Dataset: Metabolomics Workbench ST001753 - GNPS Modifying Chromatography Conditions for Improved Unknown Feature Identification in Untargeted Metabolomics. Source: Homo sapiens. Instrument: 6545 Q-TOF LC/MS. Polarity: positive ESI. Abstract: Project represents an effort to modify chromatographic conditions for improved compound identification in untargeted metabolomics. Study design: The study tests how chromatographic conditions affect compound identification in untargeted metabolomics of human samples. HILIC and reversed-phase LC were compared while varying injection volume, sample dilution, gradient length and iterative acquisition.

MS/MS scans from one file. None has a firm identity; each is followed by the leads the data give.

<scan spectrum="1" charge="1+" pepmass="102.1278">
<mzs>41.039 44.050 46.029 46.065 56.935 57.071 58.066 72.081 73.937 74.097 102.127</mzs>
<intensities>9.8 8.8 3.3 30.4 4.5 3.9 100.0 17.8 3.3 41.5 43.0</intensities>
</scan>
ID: Likely Triethylamine, CCN(CC)CC (C6H15N, [M+H]+). Class: Organonitrogen compounds.
Chance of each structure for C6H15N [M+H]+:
80% Triethylamine, CCN(CC)CC
20% something else
Peak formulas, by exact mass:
41.039: C3H5+ loss of C3H11N
44.050: C2H6N+ loss of C4H10
46.065: C2H8N+ loss of C4H8
58.066: C3H8N+ loss of C3H8
72.081: C4H10N+ loss of C2H6
74.097: C4H12N+ loss of C2H4
102.127: precursor

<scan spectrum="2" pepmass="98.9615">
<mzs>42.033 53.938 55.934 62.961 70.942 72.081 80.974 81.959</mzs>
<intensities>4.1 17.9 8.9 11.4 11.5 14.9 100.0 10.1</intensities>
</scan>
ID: Likely inorganic or metal-containing ion.

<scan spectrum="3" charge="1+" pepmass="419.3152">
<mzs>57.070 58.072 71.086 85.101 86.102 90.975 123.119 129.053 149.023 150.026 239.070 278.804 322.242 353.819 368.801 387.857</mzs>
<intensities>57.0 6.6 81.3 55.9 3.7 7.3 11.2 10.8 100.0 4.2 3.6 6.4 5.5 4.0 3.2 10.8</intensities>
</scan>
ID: Ion formula probably C26H43O4+. This spectrum alone may not be enough to confirm it.
Peak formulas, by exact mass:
57.070: C4H9+
71.086: C5H11+
85.101: C6H13+
149.023: C8H5O3+

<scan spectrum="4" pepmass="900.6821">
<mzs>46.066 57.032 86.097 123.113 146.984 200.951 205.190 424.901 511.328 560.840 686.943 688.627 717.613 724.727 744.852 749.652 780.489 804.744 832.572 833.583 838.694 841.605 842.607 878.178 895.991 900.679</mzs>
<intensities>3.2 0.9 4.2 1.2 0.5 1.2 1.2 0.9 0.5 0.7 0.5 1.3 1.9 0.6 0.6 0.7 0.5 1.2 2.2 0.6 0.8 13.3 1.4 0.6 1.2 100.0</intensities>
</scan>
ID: Ion formula probably C52H96NNaO7P+.
Peak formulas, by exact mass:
86.097: C5H12N+
841.605: C49H87NaO7P+ loss of C3H9N
900.679: precursor

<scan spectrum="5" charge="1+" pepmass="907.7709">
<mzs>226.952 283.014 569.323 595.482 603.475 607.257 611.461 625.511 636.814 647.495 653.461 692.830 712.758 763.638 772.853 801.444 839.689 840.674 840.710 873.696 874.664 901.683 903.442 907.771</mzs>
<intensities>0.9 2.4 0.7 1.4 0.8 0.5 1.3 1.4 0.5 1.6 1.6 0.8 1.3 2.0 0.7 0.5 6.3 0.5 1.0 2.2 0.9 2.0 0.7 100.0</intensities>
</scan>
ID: Ion formula probably C57H104NaO6+. This spectrum alone may not be enough to confirm it.

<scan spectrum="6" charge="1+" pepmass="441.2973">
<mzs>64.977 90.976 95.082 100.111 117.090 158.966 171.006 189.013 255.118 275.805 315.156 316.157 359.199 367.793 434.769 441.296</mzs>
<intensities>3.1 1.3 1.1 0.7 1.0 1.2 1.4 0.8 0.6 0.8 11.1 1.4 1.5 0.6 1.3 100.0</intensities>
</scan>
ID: Ion C26H42NaO4+, likely [M+Na]+ of C26H42O4; structure open. Class: Benzene and substituted derivatives.
Chance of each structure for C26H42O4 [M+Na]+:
29% Diisononyl phthalate, CC(C)CCCCCCOC(=O)c1ccccc1C(=O)OCCCCCCC(C)C
6% CCCCC(CC)CCOC(=O)c1ccccc1C(=O)OCC(C)CCC(C)CC
4% Bis(3,5,5-trimethylhexyl) phthalate, CC(CCOC(=O)c1ccccc1C(=O)OCCC(C)CC(C)(C)C)CC(C)(C)C
4% CCC(C)CCCCCOC(=O)c1ccccc1C(=O)OCC(C)CCC(C)CC
4% 2-O-(6-methyloctyl) 1-O-nonyl benzene-1,2-dicarboxylate, CCCCCCCCCOC(=O)c1ccccc1C(=O)OCCCCCC(C)CC
53% something else
Peak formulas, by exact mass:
117.090: C6H13O2+
315.156: C17H24NaO4+
441.296: precursor

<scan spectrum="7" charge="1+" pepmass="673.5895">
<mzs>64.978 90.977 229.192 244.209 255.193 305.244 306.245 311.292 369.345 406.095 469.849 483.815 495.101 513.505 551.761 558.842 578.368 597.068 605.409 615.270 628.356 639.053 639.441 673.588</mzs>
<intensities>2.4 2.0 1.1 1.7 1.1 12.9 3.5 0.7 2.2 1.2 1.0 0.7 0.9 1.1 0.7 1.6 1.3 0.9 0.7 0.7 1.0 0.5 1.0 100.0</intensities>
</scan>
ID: Ion formula probably C47H77O2+.

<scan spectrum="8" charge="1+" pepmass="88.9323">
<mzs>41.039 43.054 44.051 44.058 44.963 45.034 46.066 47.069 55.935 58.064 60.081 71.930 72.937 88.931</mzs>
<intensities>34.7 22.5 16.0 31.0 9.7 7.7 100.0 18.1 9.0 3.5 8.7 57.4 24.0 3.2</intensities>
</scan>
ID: Reads as iron adduct ion (FeHO2+).

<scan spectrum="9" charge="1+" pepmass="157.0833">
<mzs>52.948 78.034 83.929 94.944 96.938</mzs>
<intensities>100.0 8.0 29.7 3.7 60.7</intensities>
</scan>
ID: Likely inorganic or metal-containing ion.

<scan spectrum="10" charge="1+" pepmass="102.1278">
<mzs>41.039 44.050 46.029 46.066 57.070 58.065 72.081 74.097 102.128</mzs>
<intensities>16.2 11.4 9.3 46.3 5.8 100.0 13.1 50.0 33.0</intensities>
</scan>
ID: Likely Triethylamine, CCN(CC)CC (C6H15N, [M+H]+). Class: Organonitrogen compounds.
Chance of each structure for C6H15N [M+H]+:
80% Triethylamine, CCN(CC)CC
20% something else
Peak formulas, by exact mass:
41.039: C3H5+ loss of C3H11N
44.050: C2H6N+ loss of C4H10
46.066: C2H8N+ loss of C4H8
57.070: C4H9+ loss of C2H7N
58.065: C3H8N+ loss of C3H8
72.081: C4H10N+ loss of C2H6
74.097: C4H12N+ loss of C2H4
102.128: precursor

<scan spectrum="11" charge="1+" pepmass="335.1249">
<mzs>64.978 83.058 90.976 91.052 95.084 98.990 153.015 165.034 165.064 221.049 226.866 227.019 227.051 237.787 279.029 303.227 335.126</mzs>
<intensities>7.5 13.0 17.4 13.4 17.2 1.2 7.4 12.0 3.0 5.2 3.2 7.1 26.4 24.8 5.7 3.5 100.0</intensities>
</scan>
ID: Ion C19H20NaO4+, likely [M+Na]+ of C19H20O4; structure open.

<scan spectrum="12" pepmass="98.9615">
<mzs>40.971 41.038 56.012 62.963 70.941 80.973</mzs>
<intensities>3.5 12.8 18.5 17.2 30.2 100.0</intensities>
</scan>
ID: Likely inorganic or metal-containing ion.

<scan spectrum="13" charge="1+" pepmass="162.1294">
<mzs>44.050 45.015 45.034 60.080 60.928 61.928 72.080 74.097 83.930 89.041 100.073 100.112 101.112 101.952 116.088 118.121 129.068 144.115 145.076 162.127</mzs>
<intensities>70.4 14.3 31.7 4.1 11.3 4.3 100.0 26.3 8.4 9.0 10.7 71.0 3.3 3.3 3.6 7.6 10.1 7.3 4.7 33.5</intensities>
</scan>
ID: Fragments with one fitting formula: 100.112 C6H14N+, 72.080 C4H10N+, 44.050 C2H6N+.

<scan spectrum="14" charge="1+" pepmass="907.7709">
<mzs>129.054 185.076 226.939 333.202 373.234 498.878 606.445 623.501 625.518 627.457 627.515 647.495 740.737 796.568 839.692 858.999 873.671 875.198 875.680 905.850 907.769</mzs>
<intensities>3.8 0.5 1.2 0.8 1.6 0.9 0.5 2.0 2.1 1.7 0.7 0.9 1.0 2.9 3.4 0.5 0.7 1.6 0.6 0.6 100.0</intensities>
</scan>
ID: Ion formula probably C57H104NaO6+.

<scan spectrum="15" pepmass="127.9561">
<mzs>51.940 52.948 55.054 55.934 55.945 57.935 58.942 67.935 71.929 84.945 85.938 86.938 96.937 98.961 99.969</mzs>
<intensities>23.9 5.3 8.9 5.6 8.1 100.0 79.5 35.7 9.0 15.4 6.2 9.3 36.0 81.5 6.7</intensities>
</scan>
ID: Likely inorganic or metal-containing ion.
